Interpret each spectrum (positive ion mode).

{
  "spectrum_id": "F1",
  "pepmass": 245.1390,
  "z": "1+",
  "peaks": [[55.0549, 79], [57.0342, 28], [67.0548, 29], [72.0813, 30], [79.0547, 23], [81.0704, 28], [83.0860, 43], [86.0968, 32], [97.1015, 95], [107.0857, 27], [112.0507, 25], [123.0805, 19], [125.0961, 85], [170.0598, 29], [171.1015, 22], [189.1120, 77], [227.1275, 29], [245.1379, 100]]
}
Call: Ranked ion formulas (unconfirmed): C13H17N4O+ (77% of fragment height). Neutral losses: C6H10O5 to 83.0860. By mass alone: 112.0507 C4H6N3O+, 107.0857 C8H11+, 97.1015 C7H13+, 86.0968 C5H12N+, 83.0860 C6H11+, 81.0704 C6H9+, 79.0547 C6H7+, 72.0813 C4H10N+, 67.0548 C5H7+, 57.0342 C3H5O+, 55.0549 C4H7+. RT 2.4 min.

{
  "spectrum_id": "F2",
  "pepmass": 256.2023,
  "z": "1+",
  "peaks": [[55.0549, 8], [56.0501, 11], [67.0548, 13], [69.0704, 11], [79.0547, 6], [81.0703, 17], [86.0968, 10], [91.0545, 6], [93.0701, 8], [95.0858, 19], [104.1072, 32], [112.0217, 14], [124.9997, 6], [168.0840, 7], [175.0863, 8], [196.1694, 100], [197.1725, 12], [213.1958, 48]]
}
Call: Ranked ion formulas (unconfirmed): C13H26N3O2+ (77% of fragment height). Top candidate: [M+H]+ of C13H25N3O2. Assuming C13H26N3O2+: assigned ions: 213.1958 C12H25N2O+, 196.1694 C12H22NO+, 104.1072 C5H14NO+, 95.0858 C7H11+, 93.0701 C7H9+, 91.0545 C7H7+, 86.0968 C5H12N+, 81.0703 C6H9+, 79.0547 C6H7+, 69.0704 C5H9+, 67.0548 C5H7+, 56.0501 C3H6N+, 55.0549 C4H7+. RT 2.4 min.

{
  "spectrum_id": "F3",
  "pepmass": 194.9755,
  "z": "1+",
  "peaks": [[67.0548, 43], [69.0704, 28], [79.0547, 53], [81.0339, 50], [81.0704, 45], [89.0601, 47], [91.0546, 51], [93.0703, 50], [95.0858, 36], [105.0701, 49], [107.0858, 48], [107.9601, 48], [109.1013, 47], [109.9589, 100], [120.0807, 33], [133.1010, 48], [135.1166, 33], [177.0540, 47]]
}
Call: Likely inorganic or metal-containing ion. A better scan would help confirm this. RT 2.4 min.

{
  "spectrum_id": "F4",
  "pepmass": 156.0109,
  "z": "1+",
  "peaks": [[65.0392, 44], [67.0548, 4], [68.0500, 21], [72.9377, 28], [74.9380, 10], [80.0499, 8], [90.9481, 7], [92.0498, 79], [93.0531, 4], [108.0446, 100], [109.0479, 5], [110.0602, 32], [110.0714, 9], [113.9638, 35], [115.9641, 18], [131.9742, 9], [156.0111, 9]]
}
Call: [M+H-H2O]+ of C6H7NO3S, probably Sulfanilic acid, Nc1ccc(S(=O)(=O)O)cc1. RT 2.4 min.
Fragment ions: 156.0111 C6H6NO2S+ precursor; 113.9638 C3NO2S+; 108.0446 C6H6NO+; 92.0498 C6H6N+ from *c1ccc(N)cc1; 80.0499 C5H6N+; 68.0500 C4H6N+; 65.0392 C5H5+
Chance of each structure for C6H7NO3S [M+H-H2O]+: Sulfanilic acid, Nc1ccc(S(=O)(=O)O)cc1: 0.78; 6-iminocyclohexa-1,4-diene-1-sulfonic acid, N=C1C=CCC=C1S(=O)(=O)O: 0.07; 1H-azepine-3-sulfonic acid, O=S(=O)(O)C1=CNC=CC=C1: 0.04; none of these: 0.11

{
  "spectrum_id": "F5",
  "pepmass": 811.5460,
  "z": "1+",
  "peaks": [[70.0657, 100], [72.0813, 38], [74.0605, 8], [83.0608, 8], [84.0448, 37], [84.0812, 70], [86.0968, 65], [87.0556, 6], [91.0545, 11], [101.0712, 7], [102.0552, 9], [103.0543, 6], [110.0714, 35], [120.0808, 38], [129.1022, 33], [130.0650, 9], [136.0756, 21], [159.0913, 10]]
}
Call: By mass alone: 159.0913 C10H11N2+, 130.0650 C9H8N+, 120.0808 C8H10N+, 110.0714 C5H8N3+, 103.0543 C8H7+, 102.0552 C4H8NO2+, 101.0712 C4H9N2O+, 91.0545 C7H7+, 87.0556 C3H7N2O+, 86.0968 C5H12N+, 84.0812 C5H10N+, 84.0448 C4H6NO+, 83.0608 C4H7N2+, 74.0605 C3H8NO+, 72.0813 C4H10N+, 70.0657 C4H8N+. RT 2.6 min.

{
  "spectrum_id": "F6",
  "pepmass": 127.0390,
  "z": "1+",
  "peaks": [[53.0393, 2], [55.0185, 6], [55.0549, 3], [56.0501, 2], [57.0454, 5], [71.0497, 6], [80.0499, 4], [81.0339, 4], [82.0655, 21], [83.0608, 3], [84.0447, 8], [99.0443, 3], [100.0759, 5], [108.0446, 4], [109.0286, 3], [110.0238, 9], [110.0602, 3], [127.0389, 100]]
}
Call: Ion formula probably C6H7O3+. RT 2.5 min.

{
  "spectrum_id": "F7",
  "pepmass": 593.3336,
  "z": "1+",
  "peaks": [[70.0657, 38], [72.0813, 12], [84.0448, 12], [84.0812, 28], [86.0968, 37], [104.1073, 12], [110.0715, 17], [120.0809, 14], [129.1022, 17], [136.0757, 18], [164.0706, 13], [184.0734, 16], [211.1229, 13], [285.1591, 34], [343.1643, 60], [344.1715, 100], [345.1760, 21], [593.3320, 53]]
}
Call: Ion C33H45N4O6+, likely [M+H]+ of C33H44N4O6; structure open. Class: Tetrapyrroles and derivatives. RT 2.5 min.
Fragment ions: 593.3320 C33H45N4O6+ precursor; 344.1715 C14H24N4O6+•; 343.1643 C19H23N2O4+; 285.1591 C17H21N2O2+; 211.1229 C14H15N2+; 184.0734 C9H12O4+•; 164.0706 C9H10NO2+; 136.0757 C8H10NO+; 129.1022 C6H13N2O+; 120.0809 C8H10N+; 110.0715 C5H8N3+; 104.1073 C5H14NO+; 86.0968 C5H12N+; 84.0812 C5H10N+; 84.0448 C4H6NO+; 72.0813 C4H10N+; 70.0657 C4H8N+
Chance of each structure for C33H44N4O6 [M+H]+: CCC1=C(C)C(Cc2[nH]c(C=C3N=C(CC4NC(=O)C(C)C4CC)C(C)=C3CCC(=O)O)c(CCC(=O)O)c2C)NC1=O (in silico): 0.19; none of these: 0.81

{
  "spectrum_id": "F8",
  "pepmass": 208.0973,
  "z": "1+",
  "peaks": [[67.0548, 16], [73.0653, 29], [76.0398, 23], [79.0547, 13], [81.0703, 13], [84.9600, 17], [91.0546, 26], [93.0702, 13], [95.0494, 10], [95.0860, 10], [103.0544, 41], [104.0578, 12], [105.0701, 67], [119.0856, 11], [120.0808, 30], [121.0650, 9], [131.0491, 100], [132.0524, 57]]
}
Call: Ion C11H14NO3+, likely [M+H]+ of C11H13NO3; structure open. RT 2.4 min.
Fragment ions: 131.0491 C9H7O+; 121.0650 C8H9O+; 120.0808 C8H10N+; 119.0856 C9H11+; 105.0701 C8H9+; 103.0544 C8H7+; 95.0860 C7H11+; 95.0494 C6H7O+; 93.0702 C7H9+; 91.0546 C7H7+; 81.0703 C6H9+; 79.0547 C6H7+; 76.0398 C2H6NO2+; 73.0653 C4H9O+; 67.0548 C5H7+

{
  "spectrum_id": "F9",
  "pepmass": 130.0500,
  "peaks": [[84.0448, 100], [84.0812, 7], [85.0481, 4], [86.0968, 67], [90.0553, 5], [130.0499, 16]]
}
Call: [M+H]+ of C5H7NO3; probably Pyroglutamic acid, O=C1CCC(C(=O)O)N1 or a near isomer. Class: Carboxylic acids and derivatives. RT 2.6 min.
Fragment ions: 130.0499 C5H8NO3+ precursor; 84.0448 C4H6NO+
Chance of each structure for C5H7NO3 [M+H]+: Pyroglutamic acid, O=C1CCC(C(=O)O)N1: 0.39; 4-hydroxy-2,3-dihydro-1H-pyrrole-2-carboxylic acid, O=C(O)C1CC(O)=CN1: 0.03; none of these: 0.58

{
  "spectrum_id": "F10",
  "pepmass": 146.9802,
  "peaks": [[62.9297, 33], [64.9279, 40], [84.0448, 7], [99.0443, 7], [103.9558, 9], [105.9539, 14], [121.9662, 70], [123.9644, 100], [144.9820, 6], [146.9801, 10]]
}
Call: Likely inorganic or metal-containing ion. RT 2.5 min.

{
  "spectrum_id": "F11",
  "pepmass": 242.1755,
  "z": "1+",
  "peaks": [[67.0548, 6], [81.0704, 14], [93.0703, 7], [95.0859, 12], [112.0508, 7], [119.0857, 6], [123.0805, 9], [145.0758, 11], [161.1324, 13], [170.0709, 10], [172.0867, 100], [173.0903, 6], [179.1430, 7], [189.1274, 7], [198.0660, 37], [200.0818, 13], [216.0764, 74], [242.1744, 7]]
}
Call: Ion formula probably C13H24NO3+. A better scan would help confirm this. Much of the strong signal is not assigned to this ion. RT 2.4 min.

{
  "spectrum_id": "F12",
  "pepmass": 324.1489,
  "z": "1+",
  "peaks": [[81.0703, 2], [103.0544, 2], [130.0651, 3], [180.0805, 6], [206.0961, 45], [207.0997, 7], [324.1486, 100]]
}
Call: Ion C22H18N3+, likely [M+H]+ of C22H17N3; structure open. RT 2.5 min.
Fragment ions: 324.1486 C22H18N3+ precursor; 206.0961 C15H12N+; 180.0805 C13H10N+; 130.0651 C9H8N+; 103.0544 C8H7+; 81.0703 C6H9+
Chance of each structure for C22H17N3 [M+H]+: C(=Cc1nnc(-c2ccccc2)n1-c1ccccc1)c1ccccc1 (in silico): 0.17; none of these: 0.83

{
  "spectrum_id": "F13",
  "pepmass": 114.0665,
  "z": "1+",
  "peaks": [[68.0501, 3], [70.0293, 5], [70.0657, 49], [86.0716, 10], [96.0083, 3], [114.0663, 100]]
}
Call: Ion C4H8N3O+, likely [M+H]+ of C4H7N3O; structure open. RT 2.5 min.

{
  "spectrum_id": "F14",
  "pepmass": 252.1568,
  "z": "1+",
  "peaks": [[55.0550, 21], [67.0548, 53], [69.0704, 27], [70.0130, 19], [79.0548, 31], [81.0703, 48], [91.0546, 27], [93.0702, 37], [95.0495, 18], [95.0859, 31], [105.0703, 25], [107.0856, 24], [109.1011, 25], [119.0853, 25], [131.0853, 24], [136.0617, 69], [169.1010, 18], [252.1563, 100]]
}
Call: The ion is C12H23NNaO3+. This ion alone may not settle the call. RT 2.6 min.
Fragment ions: 252.1563 C12H23NNaO3+ precursor; 131.0853 C10H11+; 119.0853 C9H11+; 109.1011 C8H13+; 107.0856 C8H11+; 105.0703 C8H9+; 95.0859 C7H11+; 95.0495 C6H7O+; 93.0702 C7H9+; 91.0546 C7H7+; 81.0703 C6H9+; 79.0548 C6H7+; 69.0704 C5H9+; 67.0548 C5H7+; 55.0550 C4H7+

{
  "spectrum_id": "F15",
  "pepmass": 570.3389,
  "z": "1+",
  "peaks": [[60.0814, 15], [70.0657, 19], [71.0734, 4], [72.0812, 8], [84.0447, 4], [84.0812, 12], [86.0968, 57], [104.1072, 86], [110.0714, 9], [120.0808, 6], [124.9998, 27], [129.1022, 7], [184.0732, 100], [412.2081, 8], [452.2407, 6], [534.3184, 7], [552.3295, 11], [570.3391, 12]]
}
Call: A weak lead: LPC 18:1;O3, C26H52NO10P, [M+H]+. RT 2.5 min.
Fragment ions: 570.3391 C26H53NO10P+ precursor; 552.3295 C26H51NO9P+; 534.3184 C26H49NO8P+; 452.2407 C20H39NO8P+; 184.0732 C5H15NO4P+; 124.9998 C2H6O4P+; 120.0808 C8H10N+; 104.1072 C5H14NO+; 86.0968 C5H12N+; 84.0812 C5H10N+; 84.0447 C4H6NO+; 72.0812 C4H10N+; 70.0657 C4H8N+; 60.0814 C3H10N+

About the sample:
Organism: Mus musculus
MS platform: Q Exactive Plus
Study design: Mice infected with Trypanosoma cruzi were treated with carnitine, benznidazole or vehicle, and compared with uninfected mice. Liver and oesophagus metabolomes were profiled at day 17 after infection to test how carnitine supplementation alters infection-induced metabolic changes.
Strain: C3H/HeJ
Method: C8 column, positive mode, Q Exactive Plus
Health: acute Chagas disease
Material: oesophagus
Time: 17 days after infection
Treatment: infected, vehicle (water)
Study: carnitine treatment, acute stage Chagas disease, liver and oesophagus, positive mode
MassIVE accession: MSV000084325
